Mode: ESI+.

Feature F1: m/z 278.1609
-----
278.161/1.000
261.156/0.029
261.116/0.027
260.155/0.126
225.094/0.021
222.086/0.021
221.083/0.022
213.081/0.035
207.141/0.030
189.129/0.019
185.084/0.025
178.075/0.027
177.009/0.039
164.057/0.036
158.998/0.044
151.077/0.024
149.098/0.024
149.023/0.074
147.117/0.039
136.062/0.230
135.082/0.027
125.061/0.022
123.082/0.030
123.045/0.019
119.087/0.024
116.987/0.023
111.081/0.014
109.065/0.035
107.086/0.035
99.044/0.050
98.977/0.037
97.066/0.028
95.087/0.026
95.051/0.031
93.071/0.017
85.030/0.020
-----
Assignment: Fragments with one fitting formula: 164.057 C6H6N5O+, 147.117 C11H15+, 136.062 C5H6N5+, 111.081 C7H11O+, 99.044 C5H7O2+. RT = 2.0 min

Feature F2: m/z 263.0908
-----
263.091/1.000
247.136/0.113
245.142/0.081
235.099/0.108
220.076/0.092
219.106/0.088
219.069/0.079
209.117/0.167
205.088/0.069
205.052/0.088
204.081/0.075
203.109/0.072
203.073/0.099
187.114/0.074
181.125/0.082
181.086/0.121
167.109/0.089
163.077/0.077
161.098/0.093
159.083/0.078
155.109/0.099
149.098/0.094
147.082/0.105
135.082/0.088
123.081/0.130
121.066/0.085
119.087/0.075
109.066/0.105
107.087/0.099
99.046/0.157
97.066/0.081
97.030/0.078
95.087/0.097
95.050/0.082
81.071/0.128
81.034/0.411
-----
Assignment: Tentative composition C14H15O5+. This ion alone may not settle the call. RT = 1.9 min

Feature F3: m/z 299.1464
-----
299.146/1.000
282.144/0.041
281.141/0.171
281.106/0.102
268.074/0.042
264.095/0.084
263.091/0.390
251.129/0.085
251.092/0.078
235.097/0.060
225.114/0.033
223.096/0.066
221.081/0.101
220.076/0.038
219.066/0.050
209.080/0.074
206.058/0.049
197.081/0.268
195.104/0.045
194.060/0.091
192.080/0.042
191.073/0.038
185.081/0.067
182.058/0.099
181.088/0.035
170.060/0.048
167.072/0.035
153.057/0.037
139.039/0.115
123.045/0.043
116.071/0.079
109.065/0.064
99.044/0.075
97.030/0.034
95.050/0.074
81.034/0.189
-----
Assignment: Fragments with one fitting formula: 116.071 C5H10NO2+, 109.065 C7H9O+, 99.044 C5H7O2+, 95.050 C6H7O+, 81.034 C5H5O+. RT = 1.8 min

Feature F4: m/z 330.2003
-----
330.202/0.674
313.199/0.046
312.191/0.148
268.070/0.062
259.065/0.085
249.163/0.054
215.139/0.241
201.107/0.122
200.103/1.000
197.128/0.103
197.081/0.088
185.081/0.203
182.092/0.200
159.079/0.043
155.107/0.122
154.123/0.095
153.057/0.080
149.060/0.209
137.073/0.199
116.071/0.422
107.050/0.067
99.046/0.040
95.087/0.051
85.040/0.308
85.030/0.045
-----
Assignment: Losses from the precursor: H2O to 312.191. Fragments with one fitting formula: 116.071 C5H10NO2+, 107.050 C7H7O+, 85.040 C3H5N2O+. RT = 1.9 min

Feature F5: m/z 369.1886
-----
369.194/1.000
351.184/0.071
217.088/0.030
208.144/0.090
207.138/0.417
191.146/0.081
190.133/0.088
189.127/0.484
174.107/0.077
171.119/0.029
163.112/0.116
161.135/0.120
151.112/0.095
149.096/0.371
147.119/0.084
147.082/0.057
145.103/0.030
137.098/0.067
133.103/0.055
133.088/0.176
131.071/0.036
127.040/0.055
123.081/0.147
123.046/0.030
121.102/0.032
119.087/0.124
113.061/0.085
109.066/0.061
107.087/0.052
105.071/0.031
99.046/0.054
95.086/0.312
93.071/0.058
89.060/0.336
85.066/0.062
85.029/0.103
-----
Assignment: Fragments with one fitting formula: 151.112 C10H15O+, 149.096 C10H13O+, 131.071 C6H11O3+, 95.086 C7H11+, 89.060 C4H9O2+, 85.029 C4H5O2+. Formula candidates: C17H30NaO7+, score 0.11. RT = 2.0 min

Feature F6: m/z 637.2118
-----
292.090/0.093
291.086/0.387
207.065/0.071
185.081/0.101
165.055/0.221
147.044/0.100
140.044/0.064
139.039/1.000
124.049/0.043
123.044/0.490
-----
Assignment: Fragments with one fitting formula: 139.039 C7H7O3+, 123.044 C7H7O2+. RT = 1.8 min

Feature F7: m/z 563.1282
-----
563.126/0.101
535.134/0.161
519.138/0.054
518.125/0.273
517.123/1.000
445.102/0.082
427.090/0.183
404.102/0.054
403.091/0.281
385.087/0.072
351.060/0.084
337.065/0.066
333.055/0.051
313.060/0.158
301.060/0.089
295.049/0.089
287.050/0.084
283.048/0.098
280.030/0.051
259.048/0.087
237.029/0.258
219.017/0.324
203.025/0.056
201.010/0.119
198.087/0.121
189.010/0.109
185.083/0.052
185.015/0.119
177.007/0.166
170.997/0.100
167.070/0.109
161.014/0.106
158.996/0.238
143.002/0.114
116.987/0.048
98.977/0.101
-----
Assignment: Losses from the precursor: CO to 535.134, CH2O2 to 517.123. RT = 1.9 min

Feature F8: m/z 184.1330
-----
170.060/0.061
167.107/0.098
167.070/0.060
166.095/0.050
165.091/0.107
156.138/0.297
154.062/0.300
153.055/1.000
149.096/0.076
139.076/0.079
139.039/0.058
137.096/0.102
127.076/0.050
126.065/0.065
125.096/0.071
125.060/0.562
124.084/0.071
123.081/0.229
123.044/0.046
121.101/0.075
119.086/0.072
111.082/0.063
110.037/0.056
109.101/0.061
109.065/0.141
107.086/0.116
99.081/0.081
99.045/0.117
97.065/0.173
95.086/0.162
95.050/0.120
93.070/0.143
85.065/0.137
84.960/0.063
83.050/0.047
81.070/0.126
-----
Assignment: The ion is C10H18NO2+. Estimated probability 0.99. RT = 2.0 min.
Assigned peaks: 167.107 = C10H15O2+ loss of NH3 | 156.138 = C9H18NO+ loss of CO | 149.096 = C10H13O+ loss of H2O + NH3 | 139.076 = C8H11O2+ loss of C2H7N | 137.096 = C9H13O+ loss of CH5NO | 127.076 = C7H11O2+ loss of C3H7N | 125.060 = C7H9O2+ loss of C3H9N | 119.086 = C9H11+ loss of CH7NO2 | 109.101 = C8H13+ loss of C2H5NO2 | 109.065 = C7H9O+ loss of C3H9NO | 107.086 = C8H11+ loss of C2H7NO2 | 99.081 = C6H11O+ loss of C4H7NO | 99.045 = C5H7O2+ loss of C5H11N | 97.065 = C6H9O+ loss of C4H9NO | 95.086 = C7H11+ loss of C3H7NO2 | 95.050 = C6H7O+ loss of C4H11NO | 93.070 = C7H9+ loss of C3H9NO2 | 85.065 = C5H9O+ loss of C5H9NO | 81.070 = C6H9+

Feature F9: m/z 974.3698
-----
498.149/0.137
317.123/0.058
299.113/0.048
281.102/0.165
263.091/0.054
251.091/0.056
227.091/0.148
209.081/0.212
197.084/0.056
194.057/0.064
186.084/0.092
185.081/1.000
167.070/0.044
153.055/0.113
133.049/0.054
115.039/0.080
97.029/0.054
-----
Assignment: Tentative composition C40H64NO26+. Estimated probability 0.67. RT = 1.9 min.
Assigned peaks: 498.149 = C36H20NO2+ | 317.123 = C14H21O8+ | 299.113 = C14H19O7+ | 281.102 = C14H17O6+ | 263.091 = C14H15O5+ | 251.091 = C13H15O5+ | 227.091 = C11H15O5+ | 209.081 = C11H13O4+ | 185.081 = C9H13O4+ | 167.070 = C9H11O3+ | 153.055 = C8H9O3+ | 133.049 = C5H9O4+ | 115.039 = C5H7O3+ | 97.029 = C5H5O2+

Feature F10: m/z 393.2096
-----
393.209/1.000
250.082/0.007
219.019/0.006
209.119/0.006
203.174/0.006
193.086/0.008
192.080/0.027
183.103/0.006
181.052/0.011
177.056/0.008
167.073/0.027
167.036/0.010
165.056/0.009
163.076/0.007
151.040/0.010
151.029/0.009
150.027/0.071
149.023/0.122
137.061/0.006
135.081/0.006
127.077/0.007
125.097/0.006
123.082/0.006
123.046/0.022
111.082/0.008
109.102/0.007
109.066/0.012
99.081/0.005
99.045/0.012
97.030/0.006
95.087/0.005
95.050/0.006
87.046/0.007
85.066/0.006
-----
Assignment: Tentative composition C16H34NaO9+. This ion alone may not settle the call. RT = 2.1 min

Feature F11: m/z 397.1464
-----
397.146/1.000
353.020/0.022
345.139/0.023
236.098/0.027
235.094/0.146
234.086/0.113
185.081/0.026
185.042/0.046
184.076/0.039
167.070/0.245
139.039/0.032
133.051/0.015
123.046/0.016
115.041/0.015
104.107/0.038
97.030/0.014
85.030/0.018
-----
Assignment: C17H26NaO9+; most likely C17H26O9 as [M+Na]+. No structure assigned. Estimated probability 0.77. RT = 1.8 min.
Assigned peaks: 397.146 = precursor | 235.094 = C11H16NaO4+ | 234.086 = C11H15NaO4+• | 185.081 = C9H13O4+ | 185.042 = C6H10NaO5+ | 167.070 = C9H11O3+ | 139.039 = C7H7O3+
Structure candidates for C17H26O9 [M+Na]+, most likely first: Dihydrosyringin, COc1cc(CCCO)cc(OC)c1OC1OC(CO)C(O)C(O)C1O: 0.25 | other: 0.75

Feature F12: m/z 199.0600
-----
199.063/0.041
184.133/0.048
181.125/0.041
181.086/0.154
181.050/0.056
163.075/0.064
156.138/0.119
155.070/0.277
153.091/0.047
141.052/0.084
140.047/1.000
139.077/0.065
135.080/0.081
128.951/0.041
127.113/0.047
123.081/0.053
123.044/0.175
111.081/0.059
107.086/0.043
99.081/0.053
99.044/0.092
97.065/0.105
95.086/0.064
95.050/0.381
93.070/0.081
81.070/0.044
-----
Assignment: Tentatively Syringic acid, COc1cc(C(=O)O)cc(OC)c1O or a related isomer (C9H10O5, [M+H]+). Estimated probability 0.52. RT = 2.0 min.
Assigned peaks: 181.050 = C9H9O4+ loss of H2O | 155.070 = C8H11O3+ loss of CO2 | 140.047 = C7H8O3+• | 123.044 = C7H7O2+ loss of C2H4O3 | 111.081 = C7H11O+ loss of C2O4 | 99.081 = C6H11O+ loss of C3O4 | 99.044 = C5H7O2+ | 97.065 = C6H9O+ | 95.050 = C6H7O+ | 93.070 = C7H9+ | 81.070 = C6H9+
Structure candidates for C9H10O5 [M+H]+, most likely first: Syringic acid, COc1cc(C(=O)O)cc(OC)c1O: 0.33 | 3-Hydroxy-4,5-dimethoxybenzoic acid, COc1cc(C(=O)O)cc(O)c1OC: 0.16 | other: 0.51

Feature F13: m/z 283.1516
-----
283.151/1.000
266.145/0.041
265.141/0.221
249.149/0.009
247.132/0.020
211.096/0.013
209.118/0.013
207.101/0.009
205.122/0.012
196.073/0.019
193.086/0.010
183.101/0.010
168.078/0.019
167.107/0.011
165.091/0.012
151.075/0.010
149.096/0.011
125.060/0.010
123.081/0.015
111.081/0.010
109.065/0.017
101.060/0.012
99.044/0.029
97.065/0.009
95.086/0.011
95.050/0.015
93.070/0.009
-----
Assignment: C13H24NaO5+; most likely C13H24O5 as [M+Na]+. No structure assigned. Estimated probability 0.84. RT = 2.0 min.
Assigned peaks: 283.151 = precursor | 265.141 = C13H22NaO4+ loss of H2O | 209.118 = C12H17O3+ loss of CH7NaO2 | 205.122 = C13H17O2+ loss of H7NaO3 | 183.101 = C10H15O3+ | 167.107 = C10H15O2+ | 165.091 = C10H13O2+ | 151.075 = C9H11O2+ | 149.096 = C10H13O+ | 125.060 = C7H9O2+ | 111.081 = C7H11O+ | 109.065 = C7H9O+ | 101.060 = C5H9O2+ | 99.044 = C5H7O2+ | 97.065 = C6H9O+ | 95.086 = C7H11+ | 95.050 = C6H7O+ | 93.070 = C7H9+

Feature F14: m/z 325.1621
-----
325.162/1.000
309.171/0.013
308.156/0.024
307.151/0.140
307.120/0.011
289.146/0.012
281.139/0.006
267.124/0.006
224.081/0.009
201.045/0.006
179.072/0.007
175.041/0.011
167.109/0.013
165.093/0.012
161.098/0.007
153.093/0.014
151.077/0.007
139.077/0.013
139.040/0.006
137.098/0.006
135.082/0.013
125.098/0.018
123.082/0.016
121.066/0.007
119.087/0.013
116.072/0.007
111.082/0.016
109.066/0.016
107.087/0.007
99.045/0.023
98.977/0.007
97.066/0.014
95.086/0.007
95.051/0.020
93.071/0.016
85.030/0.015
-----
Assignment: Tentative composition C15H26NaO6+. A better scan would help confirm this. RT = 2.0 min

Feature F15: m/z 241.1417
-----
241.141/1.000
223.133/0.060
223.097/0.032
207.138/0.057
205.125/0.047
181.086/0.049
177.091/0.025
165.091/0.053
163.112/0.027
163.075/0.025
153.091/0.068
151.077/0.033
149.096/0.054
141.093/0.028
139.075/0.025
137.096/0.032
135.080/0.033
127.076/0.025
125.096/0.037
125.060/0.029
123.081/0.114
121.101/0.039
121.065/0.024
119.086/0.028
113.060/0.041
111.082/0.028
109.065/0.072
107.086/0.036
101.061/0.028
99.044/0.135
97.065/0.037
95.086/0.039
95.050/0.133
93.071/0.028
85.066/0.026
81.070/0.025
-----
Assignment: Losses from the precursor: H2O to 223.133. Fragments with one fitting formula: 163.112 C11H15O+, 149.096 C10H13O+, 137.096 C9H13O+, 127.076 C7H11O2+, 121.065 C8H9O+, 119.086 C9H11+, 113.060 C6H9O2+, 109.065 C7H9O+. RT = 1.9 min

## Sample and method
Organism or sample type: Homo sapiens
Instrument: Q Exactive
Study design: Skin and clothing surfaces of volunteers were swabbed to map the chemicals found on the body and belongings. Samples from head, hands, face, pants and shoes were collected from several volunteers and analyzed by untargeted MS/MS.
Preparation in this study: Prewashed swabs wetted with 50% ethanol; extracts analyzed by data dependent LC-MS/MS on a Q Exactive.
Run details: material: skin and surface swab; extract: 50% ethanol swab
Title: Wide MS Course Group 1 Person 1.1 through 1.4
